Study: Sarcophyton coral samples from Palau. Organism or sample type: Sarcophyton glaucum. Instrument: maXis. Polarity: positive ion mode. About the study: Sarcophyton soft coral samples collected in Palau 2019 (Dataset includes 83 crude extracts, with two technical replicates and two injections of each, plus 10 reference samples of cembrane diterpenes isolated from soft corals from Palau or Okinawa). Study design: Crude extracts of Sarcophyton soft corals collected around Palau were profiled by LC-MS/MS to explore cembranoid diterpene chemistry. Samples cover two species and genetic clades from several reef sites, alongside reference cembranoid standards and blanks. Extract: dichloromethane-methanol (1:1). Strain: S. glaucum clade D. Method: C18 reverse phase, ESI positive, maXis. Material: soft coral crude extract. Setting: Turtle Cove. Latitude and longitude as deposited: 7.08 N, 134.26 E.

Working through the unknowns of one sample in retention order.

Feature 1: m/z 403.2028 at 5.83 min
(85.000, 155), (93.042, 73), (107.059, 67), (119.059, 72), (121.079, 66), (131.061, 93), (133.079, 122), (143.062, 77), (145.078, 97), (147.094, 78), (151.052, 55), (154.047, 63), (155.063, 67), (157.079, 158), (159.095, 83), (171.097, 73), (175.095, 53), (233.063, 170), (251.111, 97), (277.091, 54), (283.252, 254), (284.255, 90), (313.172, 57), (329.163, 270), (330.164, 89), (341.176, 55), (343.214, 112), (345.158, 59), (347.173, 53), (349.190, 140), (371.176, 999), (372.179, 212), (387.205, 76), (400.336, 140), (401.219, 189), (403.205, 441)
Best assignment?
Precursor loses CH4O to 371.176. No confident formula. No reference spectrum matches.

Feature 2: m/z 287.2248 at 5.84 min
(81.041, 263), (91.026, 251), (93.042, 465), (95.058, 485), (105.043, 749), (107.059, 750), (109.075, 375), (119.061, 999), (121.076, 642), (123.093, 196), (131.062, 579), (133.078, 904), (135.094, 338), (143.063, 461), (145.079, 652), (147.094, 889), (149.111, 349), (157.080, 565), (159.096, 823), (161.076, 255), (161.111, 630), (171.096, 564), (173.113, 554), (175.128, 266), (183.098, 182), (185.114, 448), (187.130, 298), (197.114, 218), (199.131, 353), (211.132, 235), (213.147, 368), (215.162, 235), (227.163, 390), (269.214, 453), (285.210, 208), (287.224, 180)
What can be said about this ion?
Precursor loses H2O to 269.214. Small ions: 119.061 C7H7N2+. No confident formula. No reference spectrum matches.

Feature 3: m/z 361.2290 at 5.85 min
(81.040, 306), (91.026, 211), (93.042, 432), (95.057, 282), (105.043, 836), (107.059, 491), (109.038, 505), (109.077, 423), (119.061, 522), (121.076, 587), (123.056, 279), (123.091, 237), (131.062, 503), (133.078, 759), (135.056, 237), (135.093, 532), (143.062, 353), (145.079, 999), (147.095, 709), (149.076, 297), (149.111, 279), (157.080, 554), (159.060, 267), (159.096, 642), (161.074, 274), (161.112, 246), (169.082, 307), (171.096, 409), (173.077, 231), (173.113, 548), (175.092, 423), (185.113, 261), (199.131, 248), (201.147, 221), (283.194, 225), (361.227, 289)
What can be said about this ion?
Small ions: 123.091 C7H11N2+, 119.061 C7H7N2+. No confident formula. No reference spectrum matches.

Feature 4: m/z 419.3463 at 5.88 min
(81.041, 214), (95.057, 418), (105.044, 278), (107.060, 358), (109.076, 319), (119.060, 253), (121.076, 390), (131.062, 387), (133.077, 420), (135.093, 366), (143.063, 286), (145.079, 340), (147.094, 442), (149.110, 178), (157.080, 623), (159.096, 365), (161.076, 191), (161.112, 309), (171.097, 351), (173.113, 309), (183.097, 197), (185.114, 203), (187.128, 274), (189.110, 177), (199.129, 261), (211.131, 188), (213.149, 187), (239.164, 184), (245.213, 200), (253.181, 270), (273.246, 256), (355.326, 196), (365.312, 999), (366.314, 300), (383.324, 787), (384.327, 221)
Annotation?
Precursor loses 2 H2O to 383.324. Small ions: 119.060 C7H7N2+, 109.076 C6H9N2+. No confident formula. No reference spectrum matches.

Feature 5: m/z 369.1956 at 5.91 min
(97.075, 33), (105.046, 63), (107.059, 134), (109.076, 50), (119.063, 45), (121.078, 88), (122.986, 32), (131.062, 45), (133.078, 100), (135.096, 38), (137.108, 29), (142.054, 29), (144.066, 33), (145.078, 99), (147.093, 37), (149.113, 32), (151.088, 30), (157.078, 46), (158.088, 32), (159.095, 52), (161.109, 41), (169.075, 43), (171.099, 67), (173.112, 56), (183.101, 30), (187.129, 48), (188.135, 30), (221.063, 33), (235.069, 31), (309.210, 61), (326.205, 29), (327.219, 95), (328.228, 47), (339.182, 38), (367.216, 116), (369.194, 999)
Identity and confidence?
Small ions: 109.076 C6H9N2+, 97.075 C5H9N2+. No confident formula. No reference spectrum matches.

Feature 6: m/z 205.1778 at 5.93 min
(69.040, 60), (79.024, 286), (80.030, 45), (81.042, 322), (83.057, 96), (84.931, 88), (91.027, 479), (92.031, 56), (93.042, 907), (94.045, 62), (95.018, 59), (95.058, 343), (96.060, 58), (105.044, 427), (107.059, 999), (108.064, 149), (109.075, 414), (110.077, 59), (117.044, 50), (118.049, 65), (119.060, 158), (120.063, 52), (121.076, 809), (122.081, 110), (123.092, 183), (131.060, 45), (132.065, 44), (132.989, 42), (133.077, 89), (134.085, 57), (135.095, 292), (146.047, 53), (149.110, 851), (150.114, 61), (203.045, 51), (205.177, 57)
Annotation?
No confident formula. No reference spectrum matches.

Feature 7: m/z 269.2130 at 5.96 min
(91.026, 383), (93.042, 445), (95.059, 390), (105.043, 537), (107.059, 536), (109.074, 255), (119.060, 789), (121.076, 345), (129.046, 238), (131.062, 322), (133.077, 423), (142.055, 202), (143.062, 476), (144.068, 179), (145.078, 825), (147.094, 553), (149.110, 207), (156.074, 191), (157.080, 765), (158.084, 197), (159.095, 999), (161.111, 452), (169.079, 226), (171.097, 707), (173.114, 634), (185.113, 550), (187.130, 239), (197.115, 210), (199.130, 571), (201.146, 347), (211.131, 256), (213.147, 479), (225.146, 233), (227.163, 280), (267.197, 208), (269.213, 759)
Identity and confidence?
No confident formula. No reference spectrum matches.

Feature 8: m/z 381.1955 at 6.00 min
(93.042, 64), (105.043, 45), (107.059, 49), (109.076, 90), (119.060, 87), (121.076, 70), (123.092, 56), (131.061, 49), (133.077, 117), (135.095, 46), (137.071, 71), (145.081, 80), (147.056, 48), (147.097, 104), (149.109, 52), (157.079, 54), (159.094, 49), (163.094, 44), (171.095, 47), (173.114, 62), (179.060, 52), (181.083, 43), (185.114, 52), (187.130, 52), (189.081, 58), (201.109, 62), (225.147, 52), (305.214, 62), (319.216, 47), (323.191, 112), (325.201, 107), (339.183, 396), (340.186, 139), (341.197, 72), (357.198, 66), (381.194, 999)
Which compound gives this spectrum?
Precursor loses C2H2O to 339.183. Small ions: 137.071 C7H9N2O+, 123.092 C7H11N2+, 119.060 C7H7N2+, 109.076 C6H9N2+. No confident formula. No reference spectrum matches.

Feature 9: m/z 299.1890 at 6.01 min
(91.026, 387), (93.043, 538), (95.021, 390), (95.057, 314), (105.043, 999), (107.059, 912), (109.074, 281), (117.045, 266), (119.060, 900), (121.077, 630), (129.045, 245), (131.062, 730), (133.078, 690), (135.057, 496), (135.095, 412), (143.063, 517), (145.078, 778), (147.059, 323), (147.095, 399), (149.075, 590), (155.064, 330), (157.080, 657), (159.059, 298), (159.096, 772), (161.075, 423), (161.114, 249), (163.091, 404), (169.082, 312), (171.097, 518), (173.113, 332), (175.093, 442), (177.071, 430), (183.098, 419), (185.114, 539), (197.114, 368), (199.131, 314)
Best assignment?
Small ions: 129.045 C8H5N2+. No confident formula. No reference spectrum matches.

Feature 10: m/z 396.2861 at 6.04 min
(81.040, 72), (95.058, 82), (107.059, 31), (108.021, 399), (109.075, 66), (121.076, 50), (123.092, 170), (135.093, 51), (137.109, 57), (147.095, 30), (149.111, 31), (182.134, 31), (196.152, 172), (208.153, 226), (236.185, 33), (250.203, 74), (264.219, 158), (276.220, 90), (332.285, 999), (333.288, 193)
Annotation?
Small ions: 123.092 C7H11N2+. No confident formula. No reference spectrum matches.

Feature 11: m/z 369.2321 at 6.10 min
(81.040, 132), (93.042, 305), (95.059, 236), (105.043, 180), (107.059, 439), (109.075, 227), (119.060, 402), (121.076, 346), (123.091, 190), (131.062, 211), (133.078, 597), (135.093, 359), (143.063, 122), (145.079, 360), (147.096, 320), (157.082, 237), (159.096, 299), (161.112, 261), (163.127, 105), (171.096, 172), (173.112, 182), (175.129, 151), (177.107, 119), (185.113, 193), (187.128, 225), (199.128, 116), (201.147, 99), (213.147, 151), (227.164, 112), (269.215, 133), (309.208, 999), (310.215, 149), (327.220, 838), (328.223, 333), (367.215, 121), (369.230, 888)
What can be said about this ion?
Precursor loses C2H2O to 327.220. Small ions: 123.091 C7H11N2+, 119.060 C7H7N2+. No confident formula. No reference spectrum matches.

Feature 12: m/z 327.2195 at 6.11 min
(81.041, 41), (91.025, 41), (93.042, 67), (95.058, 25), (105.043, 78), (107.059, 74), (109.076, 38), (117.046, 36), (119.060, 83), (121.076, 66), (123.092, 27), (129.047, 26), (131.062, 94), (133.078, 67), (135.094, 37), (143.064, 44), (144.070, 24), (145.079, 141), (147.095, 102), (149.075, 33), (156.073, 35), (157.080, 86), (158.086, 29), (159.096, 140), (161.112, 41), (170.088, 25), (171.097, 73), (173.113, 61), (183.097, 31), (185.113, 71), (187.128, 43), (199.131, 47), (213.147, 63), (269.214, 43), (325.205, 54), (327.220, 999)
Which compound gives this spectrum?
Small ions: 123.092 C7H11N2+, 119.060 C7H7N2+, 109.076 C6H9N2+. No confident formula. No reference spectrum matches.

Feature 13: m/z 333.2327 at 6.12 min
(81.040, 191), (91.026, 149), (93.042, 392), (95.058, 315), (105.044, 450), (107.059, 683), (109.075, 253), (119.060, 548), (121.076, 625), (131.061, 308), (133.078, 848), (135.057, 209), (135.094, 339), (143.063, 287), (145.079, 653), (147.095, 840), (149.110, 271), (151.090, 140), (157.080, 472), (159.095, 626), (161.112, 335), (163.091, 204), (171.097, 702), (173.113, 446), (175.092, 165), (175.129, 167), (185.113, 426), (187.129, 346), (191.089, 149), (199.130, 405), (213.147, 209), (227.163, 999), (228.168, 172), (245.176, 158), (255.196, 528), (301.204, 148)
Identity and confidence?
Small ions: 119.060 C7H7N2+. No confident formula. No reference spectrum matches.

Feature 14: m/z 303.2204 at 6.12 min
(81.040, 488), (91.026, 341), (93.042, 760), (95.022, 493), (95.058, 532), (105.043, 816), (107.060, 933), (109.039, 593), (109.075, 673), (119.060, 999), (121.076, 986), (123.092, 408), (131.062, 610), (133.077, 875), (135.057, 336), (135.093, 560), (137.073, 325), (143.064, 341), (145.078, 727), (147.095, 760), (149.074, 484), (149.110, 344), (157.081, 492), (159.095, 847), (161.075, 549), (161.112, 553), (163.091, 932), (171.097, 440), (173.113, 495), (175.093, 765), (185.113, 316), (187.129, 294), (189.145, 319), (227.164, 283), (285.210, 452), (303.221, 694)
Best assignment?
Precursor loses H2O to 285.210. No confident formula. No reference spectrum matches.

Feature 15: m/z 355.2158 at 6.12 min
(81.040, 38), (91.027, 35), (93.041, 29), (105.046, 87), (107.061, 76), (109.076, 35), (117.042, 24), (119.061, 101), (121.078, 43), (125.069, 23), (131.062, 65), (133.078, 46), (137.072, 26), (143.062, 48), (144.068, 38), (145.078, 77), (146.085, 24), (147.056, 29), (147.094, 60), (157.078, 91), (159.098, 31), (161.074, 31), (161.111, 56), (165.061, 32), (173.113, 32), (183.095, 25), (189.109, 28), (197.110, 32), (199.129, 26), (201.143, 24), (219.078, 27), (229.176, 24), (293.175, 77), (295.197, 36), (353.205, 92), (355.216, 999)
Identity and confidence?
Small ions: 137.072 C7H9N2O+, 109.076 C6H9N2+, 107.061 C6H7N2+. No confident formula. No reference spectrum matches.

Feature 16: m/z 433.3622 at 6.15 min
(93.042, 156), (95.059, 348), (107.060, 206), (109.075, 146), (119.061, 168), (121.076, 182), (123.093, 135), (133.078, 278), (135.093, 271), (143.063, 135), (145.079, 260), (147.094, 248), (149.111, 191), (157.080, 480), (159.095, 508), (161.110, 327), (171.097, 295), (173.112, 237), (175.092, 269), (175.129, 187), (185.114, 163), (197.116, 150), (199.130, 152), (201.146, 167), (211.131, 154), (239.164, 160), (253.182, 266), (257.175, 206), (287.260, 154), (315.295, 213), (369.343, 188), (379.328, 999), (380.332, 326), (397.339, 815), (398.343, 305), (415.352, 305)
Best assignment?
Precursor loses 2 H2O to 397.339. Small ions: 107.060 C6H7N2+. No confident formula. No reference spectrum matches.
